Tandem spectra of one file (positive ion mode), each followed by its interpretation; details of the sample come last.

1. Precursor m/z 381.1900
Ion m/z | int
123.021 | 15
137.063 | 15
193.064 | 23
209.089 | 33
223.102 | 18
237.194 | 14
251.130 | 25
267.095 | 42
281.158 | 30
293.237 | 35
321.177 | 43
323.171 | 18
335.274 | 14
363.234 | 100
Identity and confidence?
Ion formula probably C20H29O7+. Some main peaks are unassigned, so the spectrum may be mixed. Eluted at 171 s.

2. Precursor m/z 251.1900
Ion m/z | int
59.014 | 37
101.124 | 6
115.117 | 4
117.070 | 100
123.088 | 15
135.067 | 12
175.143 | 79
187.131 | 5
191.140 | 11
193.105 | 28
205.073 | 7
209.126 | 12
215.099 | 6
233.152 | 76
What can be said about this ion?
Not annotated. Eluted at 176 s.

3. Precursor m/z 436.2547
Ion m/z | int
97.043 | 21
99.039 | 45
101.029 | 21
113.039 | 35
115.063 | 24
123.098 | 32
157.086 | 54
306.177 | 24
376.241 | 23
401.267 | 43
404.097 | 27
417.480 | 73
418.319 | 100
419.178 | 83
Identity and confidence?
Low-mass fragments fit 157.086 C8H13O3+, 113.039 C9H5+. Eluted at 273 s.

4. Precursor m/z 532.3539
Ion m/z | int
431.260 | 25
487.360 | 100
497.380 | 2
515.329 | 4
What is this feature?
Ranked ion formulas (unconfirmed): C30H50N3O3S+, score 0.19. Eluted at 357 s.

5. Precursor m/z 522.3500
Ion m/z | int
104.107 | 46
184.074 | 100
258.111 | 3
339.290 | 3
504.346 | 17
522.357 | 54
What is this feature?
Low-mass fragments fit 104.107 C5H14NO+. Often a marker: 104.107 (choline); isomers are possible. Ranked ion formulas (unconfirmed): C26H49N3NaO6+, score 0.12. Eluted at 470 s.

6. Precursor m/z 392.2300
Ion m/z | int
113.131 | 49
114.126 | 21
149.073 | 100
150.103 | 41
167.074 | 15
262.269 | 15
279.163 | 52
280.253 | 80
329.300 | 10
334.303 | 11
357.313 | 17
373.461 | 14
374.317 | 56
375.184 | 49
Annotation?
Low-mass fragments fit 150.103 C8H12N3+. Eluted at 682 s.

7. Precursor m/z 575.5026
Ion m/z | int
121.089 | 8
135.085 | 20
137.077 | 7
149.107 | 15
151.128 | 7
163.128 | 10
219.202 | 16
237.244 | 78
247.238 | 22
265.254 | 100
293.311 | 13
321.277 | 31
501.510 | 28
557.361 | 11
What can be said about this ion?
Ion formula probably C37H67O4+. Eluted at 900 s.

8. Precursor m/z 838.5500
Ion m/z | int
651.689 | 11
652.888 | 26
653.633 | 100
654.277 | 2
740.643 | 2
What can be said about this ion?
Ion formula probably C46H79NO10P+. What was isolated is the M+2 isotope of that ion. Eluted at 1023 s.

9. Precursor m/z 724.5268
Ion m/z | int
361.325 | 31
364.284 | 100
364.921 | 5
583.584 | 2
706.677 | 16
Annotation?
The ion is C41H75NO7P+. Likely class: Glycerophospholipids. A better scan would help confirm this. Eluted at 1227 s.
Peak assignments: m/z 364.284 C22H38NO3+

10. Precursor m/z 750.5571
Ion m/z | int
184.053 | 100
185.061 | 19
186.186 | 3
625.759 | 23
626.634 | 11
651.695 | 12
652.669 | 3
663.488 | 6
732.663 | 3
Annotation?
Ranked ion formulas (unconfirmed): C47H77NO4P+, score 0.09. Eluted at 1281 s.

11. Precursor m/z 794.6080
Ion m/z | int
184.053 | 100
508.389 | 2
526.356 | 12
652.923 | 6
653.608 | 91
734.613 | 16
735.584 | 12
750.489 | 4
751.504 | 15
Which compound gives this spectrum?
A weak lead: PC 38:3, C46H86NO8P, [M+H-H2O]+. Eluted at 1305 s.

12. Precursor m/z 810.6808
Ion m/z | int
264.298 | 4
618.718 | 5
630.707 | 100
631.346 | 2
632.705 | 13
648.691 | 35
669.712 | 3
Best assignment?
The ion is C48H92NO8+. A better scan would help confirm this. Eluted at 1461 s.

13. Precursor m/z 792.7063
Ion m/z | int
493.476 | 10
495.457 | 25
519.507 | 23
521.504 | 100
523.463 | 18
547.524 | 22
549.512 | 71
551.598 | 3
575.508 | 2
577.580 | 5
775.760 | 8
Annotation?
Ion formula probably C49H94NO6+. Eluted at 1618 s.

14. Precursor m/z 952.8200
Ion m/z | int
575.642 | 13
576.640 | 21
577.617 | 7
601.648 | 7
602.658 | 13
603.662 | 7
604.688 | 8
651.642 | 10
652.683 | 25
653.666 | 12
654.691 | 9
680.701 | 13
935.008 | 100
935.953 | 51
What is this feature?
Ion formula probably C61H108NO6+. What was isolated is the M+2 isotope of that ion. Eluted at 1660 s.

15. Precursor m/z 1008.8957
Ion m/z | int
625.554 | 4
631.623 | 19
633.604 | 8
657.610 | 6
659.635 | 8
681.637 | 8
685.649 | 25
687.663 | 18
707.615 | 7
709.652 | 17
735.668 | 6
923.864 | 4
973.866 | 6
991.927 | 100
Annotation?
Ion formula probably C65H118NO6+. Some main peaks are unassigned, so the spectrum may be mixed. Eluted at 1756 s.

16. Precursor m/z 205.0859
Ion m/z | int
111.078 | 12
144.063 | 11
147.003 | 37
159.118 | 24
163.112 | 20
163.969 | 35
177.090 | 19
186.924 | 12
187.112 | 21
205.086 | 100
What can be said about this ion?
The ion is C12H13O3+. A better scan would help confirm this. Eluted at 2025 s.

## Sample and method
Organism: Homo sapiens
Mass spectrometer: LTQ Orbitrap Velos
Preparation in this study: Lipids extracted from cell monolayers by chloroform/methanol (MPLEx); lipid phase analysed by LC-MS/MS on an LTQ Orbitrap Velos, positive mode.
Study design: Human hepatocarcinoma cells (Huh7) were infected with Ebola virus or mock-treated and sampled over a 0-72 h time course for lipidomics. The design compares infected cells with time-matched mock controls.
Sample metadata: method: lipidomics LC-MS/MS positive mode, LTQ Orbitrap Velos; time: 24 h; material: hepatocarcinoma cell line cells; treatment: mock infection (no virus); extract: chloroform/methanol lipid phase (MPLEx)
Data set: Hepatocarcinoma cell line Lipidome response to Ebola (GNPS)
